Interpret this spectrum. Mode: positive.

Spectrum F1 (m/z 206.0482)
200.9953 (22)
192.0545 (13)
182.9842 (42)
174.9886 (20)
164.9768 (17)
162.0593 (100) = C6H12NO2S+ (CO2 lost)
144.0491 (35) = C6H10NOS+ (CH2O3 lost)
138.9947 (15)
134.0651 (27) = C5H12NOS+ (C2O3 lost)
116.0535 (35) = C5H10NS+ (C2H2O4 lost)
Assignment: Best ion formula, uncertain: C7H12NO4S+. RT = 0.6 min

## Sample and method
Species: Mus musculus
Mass spectrometer: impact
Preparation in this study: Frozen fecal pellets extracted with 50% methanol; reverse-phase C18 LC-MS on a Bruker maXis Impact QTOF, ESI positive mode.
Extract: 50% methanol
Method: LC-MS C18 positive ESI, maXis Impact
Health: healthy
Infection phase: post
Time: day 21 post-infection
Latitude and longitude as deposited: 32.84 N, 117.26 W
Material: feces
Treatment: uninfected control
Tags: Chagas, fecal, Trypanosoma cruzi
Accession: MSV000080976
